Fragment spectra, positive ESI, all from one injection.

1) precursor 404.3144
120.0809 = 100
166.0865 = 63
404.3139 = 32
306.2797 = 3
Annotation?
[M+H]+ of C25H41NO3; probably Phe-C16:0, CCCCCCCCCCCCCCCC(=O)NC(Cc1ccccc1)C(=O)O or a near isomer. Class: Carboxylic acids and derivatives. Retention time: 8.2 min.
Possible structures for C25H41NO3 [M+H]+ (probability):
  Phe-C16:0, CCCCCCCCCCCCCCCC(=O)NC(Cc1ccccc1)C(=O)O, p=0.83
  something else, p=0.17
Fragment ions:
  m/z 120.0809 C8H10N+
  m/z 166.0865 C9H12NO2+
  m/z 404.3139 C25H42NO3+ (precursor)

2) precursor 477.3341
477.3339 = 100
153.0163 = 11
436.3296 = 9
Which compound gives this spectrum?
Tentative composition C30H46NaO3+. This ion alone may not settle the call. Retention time: 8.3 min.

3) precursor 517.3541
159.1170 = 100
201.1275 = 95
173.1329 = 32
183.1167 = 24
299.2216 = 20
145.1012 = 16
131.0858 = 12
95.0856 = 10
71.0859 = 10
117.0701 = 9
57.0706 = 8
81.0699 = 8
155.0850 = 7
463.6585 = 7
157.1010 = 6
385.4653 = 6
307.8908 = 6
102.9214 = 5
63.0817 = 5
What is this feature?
Tentative composition C31H49O6+. Retention time: 8.3 min.
Fragment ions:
  m/z 57.0706 C4H9+
  m/z 71.0859 C5H11+
  m/z 81.0699 C6H9+
  m/z 95.0856 C7H11+
  m/z 117.0701 C9H9+
  m/z 131.0858 C10H11+
  m/z 145.1012 C11H13+
  m/z 155.0850 C12H11+
  m/z 157.1010 C12H13+
  m/z 159.1170 C12H15+
  m/z 173.1329 C13H17+
  m/z 183.1167 C14H15+
  m/z 201.1275 C14H17O+
  m/z 299.2216 C17H31O4+

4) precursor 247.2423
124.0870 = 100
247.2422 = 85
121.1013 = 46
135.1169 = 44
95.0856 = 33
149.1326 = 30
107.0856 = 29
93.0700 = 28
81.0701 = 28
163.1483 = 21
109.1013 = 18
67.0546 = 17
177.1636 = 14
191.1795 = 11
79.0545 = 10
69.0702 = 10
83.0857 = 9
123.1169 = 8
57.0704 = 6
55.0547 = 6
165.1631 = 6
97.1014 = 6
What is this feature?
Ion formula C18H31+; adduct and structure open. Retention time: 8.4 min.
Possible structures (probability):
  octadeca-7,9,12-trien-6-ol, CCCCCC=CCC=CC=CC(O)CCCCC as [M+H-H2O]+, p=0.16
  octadeca-9,12,15-trien-8-ol, CCC=CCC=CCC=CC(O)CCCCCCC as [M+H-H2O]+, p=0.08
  octadeca-3,6,9,12-tetraene, CCC=CCC=CCC=CCC=CCCCCC as [M+H]+, p=0.06
  something else, p=0.70
Fragment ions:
  m/z 55.0547 C4H7+
  m/z 57.0704 C4H9+
  m/z 67.0546 C5H7+
  m/z 69.0702 C5H9+
  m/z 79.0545 C6H7+
  m/z 81.0701 C6H9+
  m/z 83.0857 C6H11+
  m/z 93.0700 C7H9+
  m/z 95.0856 C7H11+
  m/z 97.1014 C7H13+
  m/z 107.0856 C8H11+
  m/z 109.1013 C8H13+
  m/z 123.1169 C9H15+
  m/z 135.1169 C10H15+
  m/z 149.1326 C11H17+ (C7H14 lost)
  m/z 163.1483 C12H19+ (C6H12 lost)
  m/z 165.1631 C12H21+ (C6H10 lost)
  m/z 177.1636 C13H21+ (C5H10 lost)
  m/z 191.1795 C14H23+ (C4H8 lost)
  m/z 247.2422 C18H31+ (precursor)

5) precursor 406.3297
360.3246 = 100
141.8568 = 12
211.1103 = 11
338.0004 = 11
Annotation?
C23H45NNaO3+; most likely C23H45NO3 as [M+Na]+. No structure assigned. Retention time: 8.5 min.
Possible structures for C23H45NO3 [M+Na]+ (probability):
  Serinolamide A, CCCCCCCCCCCCCC=CCCC(=O)N(C)C(CO)COC, p=0.26
  11-(dodecanoylamino)undecanoic acid, CCCCCCCCCCCC(=O)NCCCCCCCCCCC(=O)O, p=0.04
  something else, p=0.70
Fragment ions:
  m/z 360.3246 C22H43NNaO+ (CH2O2 lost)

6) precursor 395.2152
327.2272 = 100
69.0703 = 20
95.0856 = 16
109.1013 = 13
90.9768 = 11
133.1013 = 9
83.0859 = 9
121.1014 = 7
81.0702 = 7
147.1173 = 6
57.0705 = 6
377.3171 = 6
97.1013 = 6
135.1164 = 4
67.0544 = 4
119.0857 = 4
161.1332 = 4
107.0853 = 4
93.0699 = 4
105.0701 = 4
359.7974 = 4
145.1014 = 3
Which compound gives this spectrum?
Low-mass fragments fit 147.1173 C11H15+, 133.1013 C10H13+, 109.1013 C8H13+, 97.1013 C7H13+, 95.0856 C7H11+, 83.0859 C6H11+, 81.0702 C6H9+, 69.0703 C5H9+. Retention time: 8.5 min.

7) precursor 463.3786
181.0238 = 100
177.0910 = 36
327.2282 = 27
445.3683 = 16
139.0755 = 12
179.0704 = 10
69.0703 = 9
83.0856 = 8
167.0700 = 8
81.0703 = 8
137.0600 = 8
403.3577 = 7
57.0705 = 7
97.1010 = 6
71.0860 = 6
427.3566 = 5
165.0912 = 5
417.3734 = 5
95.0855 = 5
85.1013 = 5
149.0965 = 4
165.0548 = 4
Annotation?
Tentative composition C29H51O4+. Much of the strong signal is not assigned to this ion. Retention time: 8.5 min.

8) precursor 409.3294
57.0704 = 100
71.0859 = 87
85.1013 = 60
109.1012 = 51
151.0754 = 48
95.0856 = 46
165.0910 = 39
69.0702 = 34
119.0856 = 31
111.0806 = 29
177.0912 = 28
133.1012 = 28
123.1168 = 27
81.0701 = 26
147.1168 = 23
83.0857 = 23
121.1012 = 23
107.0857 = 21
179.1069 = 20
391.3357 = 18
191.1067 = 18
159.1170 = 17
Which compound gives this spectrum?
Low-mass fragments fit 159.1170 C12H15+, 147.1168 C11H15+, 133.1012 C10H13+, 123.1168 C9H15+, 119.0856 C9H11+, 111.0806 C7H11O+, 109.1012 C8H13+, 107.0857 C8H11+, 95.0856 C7H11+, 85.1013 C6H13+, 83.0857 C6H11+, 81.0701 C6H9+, 71.0859 C5H11+, 69.0702 C5H9+, 57.0704 C4H9+. Tentative formulas, best first: C23H46NaO4+ (score 0.10, explains 96%). Retention time: 8.6 min.

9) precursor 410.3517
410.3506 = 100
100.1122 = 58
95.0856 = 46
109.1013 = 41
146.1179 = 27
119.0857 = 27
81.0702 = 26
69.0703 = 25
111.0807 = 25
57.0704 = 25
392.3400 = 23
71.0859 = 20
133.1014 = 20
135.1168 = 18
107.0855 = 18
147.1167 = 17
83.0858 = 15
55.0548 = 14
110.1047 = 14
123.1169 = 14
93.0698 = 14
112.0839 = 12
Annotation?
Neutral losses: H2O to 392.3400. Low-mass fragments fit 147.1167 C11H15+, 146.1179 C7H16NO2+, 135.1168 C10H15+, 133.1014 C10H13+, 123.1169 C9H15+, 119.0857 C9H11+, 111.0807 C7H11O+, 109.1013 C8H13+, 107.0855 C8H11+, 100.1122 C6H14N+, 95.0856 C7H11+, 93.0698 C7H9+, 83.0858 C6H11+, 81.0702 C6H9+, 71.0859 C5H11+, 69.0703 C5H9+, 57.0704 C4H9+. Retention time: 8.6 min.

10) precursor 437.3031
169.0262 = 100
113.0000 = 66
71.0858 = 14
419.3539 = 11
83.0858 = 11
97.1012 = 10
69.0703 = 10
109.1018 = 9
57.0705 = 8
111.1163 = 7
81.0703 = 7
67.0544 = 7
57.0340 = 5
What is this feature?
C22H46O6P+; most likely C22H45O6P as [M+H]+. No structure assigned. Retention time: 8.6 min.
Possible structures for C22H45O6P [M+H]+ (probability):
  CCCCCCCCC=CCCCCCCCCOCC(O)COP(=O)(O)OC (in silico), p=0.14
  CCCCCCCCCCCCCCCCCC1OCC(COP(=O)(O)OC)O1 (in silico), p=0.03
  something else, p=0.83
Fragment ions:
  m/z 57.0340 C3H5O+
  m/z 57.0705 C4H9+
  m/z 67.0544 C5H7+
  m/z 69.0703 C5H9+
  m/z 71.0858 C5H11+
  m/z 81.0703 C6H9+
  m/z 83.0858 C6H11+
  m/z 97.1012 C7H13+
  m/z 109.1018 C8H13+
  m/z 111.1163 C8H15+
  m/z 113.0000 CH6O4P+
  m/z 169.0262 C4H10O5P+

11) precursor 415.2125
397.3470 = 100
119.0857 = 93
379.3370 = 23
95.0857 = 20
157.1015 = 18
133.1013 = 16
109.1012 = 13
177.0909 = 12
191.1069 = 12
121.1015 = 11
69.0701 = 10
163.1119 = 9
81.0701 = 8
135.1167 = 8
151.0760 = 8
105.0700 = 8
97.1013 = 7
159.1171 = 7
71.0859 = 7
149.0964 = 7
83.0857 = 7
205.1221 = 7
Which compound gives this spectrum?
Tentative composition C24H31O6+. A better scan would help confirm this. Retention time: 8.7 min.
Fragment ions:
  m/z 69.0701 C5H9+
  m/z 71.0859 C5H11+
  m/z 81.0701 C6H9+
  m/z 83.0857 C6H11+
  m/z 95.0857 C7H11+
  m/z 97.1013 C7H13+
  m/z 105.0700 C8H9+
  m/z 109.1012 C8H13+
  m/z 119.0857 C9H11+
  m/z 133.1013 C10H13+
  m/z 135.1167 C10H15+
  m/z 149.0964 C10H13O+
  m/z 151.0760 C9H11O2+
  m/z 157.1015 C12H13+
  m/z 159.1171 C12H15+
  m/z 163.1119 C11H15O+
  m/z 177.0909 C11H13O2+
  m/z 191.1069 C12H15O2+
  m/z 205.1221 C13H17O2+

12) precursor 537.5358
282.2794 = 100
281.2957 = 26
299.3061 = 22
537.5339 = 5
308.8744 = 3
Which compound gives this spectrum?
[M+H]+ of C34H68N2O2; probably N-[2-(hexadecanoylamino)ethyl]hexadecanamide, CCCCCCCCCCCCCCCC(=O)NCCNC(=O)CCCCCCCCCCCCCCC or a near isomer. Class: Fatty Acyls. Retention time: 8.7 min.
Possible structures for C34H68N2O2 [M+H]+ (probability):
  N-[2-(hexadecanoylamino)ethyl]hexadecanamide, CCCCCCCCCCCCCCCC(=O)NCCNC(=O)CCCCCCCCCCCCCCC, p=0.73
  2-hexyl-N-[2-(2-hexyldecanoylamino)ethyl]decanamide, CCCCCCCCC(CCCCCC)C(=O)NCCNC(=O)C(CCCCCC)CCCCCCCC, p=0.04
  something else, p=0.23
Fragment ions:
  m/z 281.2957 C18H37N2+
  m/z 282.2794 C18H36NO+
  m/z 299.3061 C18H39N2O+
  m/z 537.5339 C34H69N2O2+ (precursor)

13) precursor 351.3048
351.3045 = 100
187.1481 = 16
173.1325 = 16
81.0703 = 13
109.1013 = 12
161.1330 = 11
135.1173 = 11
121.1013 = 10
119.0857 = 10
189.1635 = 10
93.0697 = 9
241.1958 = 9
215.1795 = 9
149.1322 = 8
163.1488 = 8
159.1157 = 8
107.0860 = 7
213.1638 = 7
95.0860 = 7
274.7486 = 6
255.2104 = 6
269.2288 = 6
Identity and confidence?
Tentative composition C26H39+. Retention time: 8.7 min.
Fragment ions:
  m/z 81.0703 C6H9+
  m/z 93.0697 C7H9+
  m/z 95.0860 C7H11+
  m/z 107.0860 C8H11+
  m/z 109.1013 C8H13+
  m/z 119.0857 C9H11+
  m/z 135.1173 C10H15+
  m/z 149.1322 C11H17+
  m/z 161.1330 C12H17+
  m/z 163.1488 C12H19+
  m/z 173.1325 C13H17+
  m/z 187.1481 C14H19+
  m/z 189.1635 C14H21+
  m/z 213.1638 C16H21+
  m/z 215.1795 C16H23+
  m/z 241.1958 C18H25+
  m/z 255.2104 C19H27+ (C7H12 lost)
  m/z 351.3045 C26H39+ (precursor)

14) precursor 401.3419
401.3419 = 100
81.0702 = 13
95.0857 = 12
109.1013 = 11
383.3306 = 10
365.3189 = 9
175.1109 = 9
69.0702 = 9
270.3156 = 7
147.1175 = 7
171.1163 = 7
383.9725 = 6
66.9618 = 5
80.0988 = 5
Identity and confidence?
Tentatively 7-Oxocholesterol, CC(C)CCCC(C)C1CCC2C3C(=O)C=C4CC(O)CCC4(C)C3CCC12C or a related isomer (C27H44O2, [M+H]+). Class: Steroids and steroid derivatives. Retention time: 8.9 min.
Possible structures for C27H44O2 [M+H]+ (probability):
  7-Oxocholesterol, CC(C)CCCC(C)C1CCC2C3C(=O)C=C4CC(O)CCC4(C)C3CCC12C, p=0.27
  7-Dehydrocholesterol 5,6-oxide, CC(C)CCCC(C)C1CCC2C3=CC4OC45CC(O)CCC5(C)C3CCC21C, p=0.11
  cholesta-5,7-dien-3beta,25-diol, CC(CCCC(C)(C)O)C1CCC2C3=CC=C4CC(O)CCC4(C)C3CCC21C, p=0.09
  CC(C)CCCC(C)C1CCC2C3C(C=O)=C4CC(O)CCC4(C)C3CCC12C, p=0.08
  CC(C)CCCC(C)C1CCC2C3CC(=O)C4C(=O)CCCC4(C)C3CCC12C, p=0.07
  something else, p=0.38
Fragment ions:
  m/z 69.0702 C5H9+
  m/z 81.0702 C6H9+
  m/z 95.0857 C7H11+
  m/z 109.1013 C8H13+
  m/z 147.1175 C11H15+
  m/z 171.1163 C13H15+
  m/z 175.1109 C12H15O+
  m/z 383.3306 C27H43O+ (H2O lost)
  m/z 401.3419 C27H45O2+ (precursor)

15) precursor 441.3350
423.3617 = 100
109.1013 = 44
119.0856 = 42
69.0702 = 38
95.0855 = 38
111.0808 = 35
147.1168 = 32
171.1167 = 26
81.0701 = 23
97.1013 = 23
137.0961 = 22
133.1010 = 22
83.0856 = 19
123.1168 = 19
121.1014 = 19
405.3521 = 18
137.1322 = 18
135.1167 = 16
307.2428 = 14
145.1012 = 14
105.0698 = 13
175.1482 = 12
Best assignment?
Low-mass fragments fit 171.1167 C13H15+, 147.1168 C11H15+, 145.1012 C11H13+, 137.1322 C10H17+, 137.0961 C9H13O+, 135.1167 C10H15+, 133.1010 C10H13+, 123.1168 C9H15+, 119.0856 C9H11+, 111.0808 C7H11O+, 109.1013 C8H13+, 105.0698 C8H9+, 97.1013 C7H13+, 95.0855 C7H11+, 83.0856 C6H11+, 81.0701 C6H9+, 69.0702 C5H9+. Retention time: 8.9 min.

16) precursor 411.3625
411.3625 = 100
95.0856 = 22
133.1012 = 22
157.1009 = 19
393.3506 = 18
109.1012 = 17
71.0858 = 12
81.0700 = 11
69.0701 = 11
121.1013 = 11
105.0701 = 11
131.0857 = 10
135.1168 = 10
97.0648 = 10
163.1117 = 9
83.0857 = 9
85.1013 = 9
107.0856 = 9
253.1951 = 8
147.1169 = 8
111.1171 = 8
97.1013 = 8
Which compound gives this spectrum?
Low-mass fragments fit 163.1117 C11H15O+, 157.1009 C12H13+, 147.1169 C11H15+, 135.1168 C10H15+, 133.1012 C10H13+, 131.0857 C10H11+, 111.1171 C8H15+, 109.1012 C8H13+, 107.0856 C8H11+, 105.0701 C8H9+, 97.1013 C7H13+, 97.0648 C6H9O+, 95.0856 C7H11+, 85.1013 C6H13+, 83.0857 C6H11+, 81.0700 C6H9+, 71.0858 C5H11+, 69.0701 C5H9+. Retention time: 9.0 min.

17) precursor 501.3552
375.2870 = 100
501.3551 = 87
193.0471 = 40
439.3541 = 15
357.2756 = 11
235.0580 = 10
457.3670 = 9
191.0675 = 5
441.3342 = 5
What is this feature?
Tentative composition C29H50NaO5+. This ion alone may not settle the call. Retention time: 9.1 min.
Fragment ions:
  m/z 191.0675 C9H12NaO3+
  m/z 193.0471 C8H10NaO4+
  m/z 235.0580 C10H12NaO5+
  m/z 357.2756 C22H38NaO2+
  m/z 375.2870 C22H40NaO3+
  m/z 439.3541 C28H48NaO2+ (CH2O3 lost)
  m/z 441.3342 C27H46NaO3+ (C2H4O2 lost)
  m/z 457.3670 C28H50NaO3+ (CO2 lost)
  m/z 501.3551 C29H50NaO5+ (precursor)

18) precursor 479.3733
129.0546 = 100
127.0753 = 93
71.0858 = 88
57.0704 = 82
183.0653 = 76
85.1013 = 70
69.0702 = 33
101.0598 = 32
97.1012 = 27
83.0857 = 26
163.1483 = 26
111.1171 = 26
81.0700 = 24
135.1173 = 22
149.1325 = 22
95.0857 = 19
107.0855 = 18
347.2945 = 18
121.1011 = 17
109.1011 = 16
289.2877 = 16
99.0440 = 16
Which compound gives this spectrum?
Tentative composition C29H51O5+. A better scan would help confirm this. Retention time: 9.1 min.
Fragment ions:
  m/z 57.0704 C4H9+
  m/z 69.0702 C5H9+
  m/z 71.0858 C5H11+
  m/z 81.0700 C6H9+
  m/z 83.0857 C6H11+
  m/z 85.1013 C6H13+
  m/z 95.0857 C7H11+
  m/z 97.1012 C7H13+
  m/z 99.0440 C5H7O2+
  m/z 101.0598 C5H9O2+
  m/z 107.0855 C8H11+
  m/z 109.1011 C8H13+
  m/z 111.1171 C8H15+
  m/z 127.0753 C7H11O2+
  m/z 129.0546 C6H9O3+
  m/z 135.1173 C10H15+
  m/z 149.1325 C11H17+
  m/z 163.1483 C12H19+
  m/z 183.0653 C9H11O4+
  m/z 347.2945 C23H39O2+

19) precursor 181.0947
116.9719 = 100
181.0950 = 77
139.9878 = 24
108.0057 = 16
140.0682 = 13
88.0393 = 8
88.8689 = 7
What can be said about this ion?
Tentative composition C7H14N2NaO2+. Much of the strong signal is not assigned to this ion. Retention time: 9.1 min.

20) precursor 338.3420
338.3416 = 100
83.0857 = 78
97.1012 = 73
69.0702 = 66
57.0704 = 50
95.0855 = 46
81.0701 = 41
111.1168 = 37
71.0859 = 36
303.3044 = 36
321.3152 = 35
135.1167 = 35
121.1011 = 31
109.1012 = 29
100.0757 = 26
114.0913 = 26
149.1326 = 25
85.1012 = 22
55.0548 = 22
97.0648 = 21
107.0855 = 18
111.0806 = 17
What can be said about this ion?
C22H44NO+; most likely C22H43NO as [M+H]+. No structure assigned. Class: Fatty Acyls. Retention time: 9.1 min.
Fragment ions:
  m/z 55.0548 C4H7+
  m/z 57.0704 C4H9+
  m/z 69.0702 C5H9+
  m/z 71.0859 C5H11+
  m/z 81.0701 C6H9+
  m/z 83.0857 C6H11+
  m/z 85.1012 C6H13+
  m/z 95.0855 C7H11+
  m/z 97.0648 C6H9O+
  m/z 97.1012 C7H13+
  m/z 100.0757 C5H10NO+
  m/z 107.0855 C8H11+
  m/z 109.1012 C8H13+
  m/z 111.0806 C7H11O+
  m/z 111.1168 C8H15+
  m/z 114.0913 C6H12NO+
  m/z 135.1167 C10H15+
  m/z 149.1326 C11H17+
  m/z 303.3044 C22H39+ (H2O + NH3 lost)
  m/z 321.3152 C22H41O+ (NH3 lost)
  m/z 338.3416 C22H44NO+ (precursor)

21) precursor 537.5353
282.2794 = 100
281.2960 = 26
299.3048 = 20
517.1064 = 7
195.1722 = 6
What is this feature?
Tentatively N-[2-(hexadecanoylamino)ethyl]hexadecanamide, CCCCCCCCCCCCCCCC(=O)NCCNC(=O)CCCCCCCCCCCCCCC or a related isomer (C34H68N2O2, [M+H]+). Class: Fatty Acyls. Retention time: 9.1 min.
Possible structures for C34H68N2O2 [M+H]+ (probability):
  N-[2-(hexadecanoylamino)ethyl]hexadecanamide, CCCCCCCCCCCCCCCC(=O)NCCNC(=O)CCCCCCCCCCCCCCC, p=0.43
  something else, p=0.57
Fragment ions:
  m/z 281.2960 C18H37N2+
  m/z 282.2794 C18H36NO+

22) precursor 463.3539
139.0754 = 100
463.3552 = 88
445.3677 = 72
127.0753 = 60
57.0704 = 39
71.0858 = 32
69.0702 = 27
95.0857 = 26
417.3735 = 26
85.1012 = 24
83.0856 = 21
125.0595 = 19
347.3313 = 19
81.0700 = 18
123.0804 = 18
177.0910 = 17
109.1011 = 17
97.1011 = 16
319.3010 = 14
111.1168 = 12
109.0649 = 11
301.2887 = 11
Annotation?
Low-mass fragments fit 127.0753 C7H11O2+, 125.0595 C7H9O2+, 123.0804 C8H11O+, 111.1168 C8H15+, 109.1011 C8H13+, 109.0649 C7H9O+, 97.1011 C7H13+, 95.0857 C7H11+, 85.1012 C6H13+, 83.0856 C6H11+, 81.0700 C6H9+, 71.0858 C5H11+, 69.0702 C5H9+, 57.0704 C4H9+. Retention time: 9.2 min.

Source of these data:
Source given for the study: environmental samples
MS platform: Q Exactive
Method: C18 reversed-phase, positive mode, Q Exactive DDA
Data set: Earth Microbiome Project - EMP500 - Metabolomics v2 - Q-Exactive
